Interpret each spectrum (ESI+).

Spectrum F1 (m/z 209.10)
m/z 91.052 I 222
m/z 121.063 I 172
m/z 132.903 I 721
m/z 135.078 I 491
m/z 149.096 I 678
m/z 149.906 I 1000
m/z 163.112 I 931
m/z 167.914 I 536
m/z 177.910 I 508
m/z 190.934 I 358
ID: Fragments with one fitting formula: 163.112 C11H15O+, 149.096 C10H13O+. Eluted at 9.4 min.

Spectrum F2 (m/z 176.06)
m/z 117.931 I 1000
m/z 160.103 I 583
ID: Likely inorganic or metal-containing ion. A better scan would help confirm this. Eluted at 9.5 min.

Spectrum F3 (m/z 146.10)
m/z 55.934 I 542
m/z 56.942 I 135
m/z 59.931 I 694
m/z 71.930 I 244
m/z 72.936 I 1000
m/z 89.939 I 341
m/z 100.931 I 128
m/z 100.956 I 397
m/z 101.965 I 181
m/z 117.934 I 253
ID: Likely inorganic or metal-containing ion. Eluted at 9.6 min.

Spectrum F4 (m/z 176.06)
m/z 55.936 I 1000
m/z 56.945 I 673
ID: Likely inorganic or metal-containing ion. A better scan would help confirm this. Eluted at 9.6 min.

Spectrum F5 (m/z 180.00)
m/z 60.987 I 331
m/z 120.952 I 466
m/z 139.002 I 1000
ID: Likely inorganic or metal-containing ion. A better scan would help confirm this. Eluted at 9.6 min.

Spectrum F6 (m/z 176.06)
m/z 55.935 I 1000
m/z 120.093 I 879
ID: Likely inorganic or metal-containing ion. A better scan would help confirm this. Eluted at 9.5 min.

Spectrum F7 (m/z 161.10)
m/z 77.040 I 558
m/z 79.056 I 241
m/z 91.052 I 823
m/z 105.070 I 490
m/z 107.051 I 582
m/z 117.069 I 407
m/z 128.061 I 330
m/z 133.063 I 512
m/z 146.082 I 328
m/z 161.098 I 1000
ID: Likely inorganic or metal-containing ion. A better scan would help confirm this. Eluted at 9.5 min.

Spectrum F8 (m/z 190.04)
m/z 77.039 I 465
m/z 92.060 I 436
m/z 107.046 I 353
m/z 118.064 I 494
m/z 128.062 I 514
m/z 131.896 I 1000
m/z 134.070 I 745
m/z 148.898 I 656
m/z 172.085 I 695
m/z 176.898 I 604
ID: Likely inorganic or metal-containing ion. A better scan would help confirm this. Eluted at 9.5 min.

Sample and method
Organism: Mus musculus
MS platform: ABI Sciex 5600 TripleTOF
Material: serum
Treatment: none (chow diet)
Genotype: Ahr heterozygous (Ahr+/-)
Sample: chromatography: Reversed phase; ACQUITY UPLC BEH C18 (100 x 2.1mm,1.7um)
Dataset: Six tryptophan metabolites in mouse serum
Repository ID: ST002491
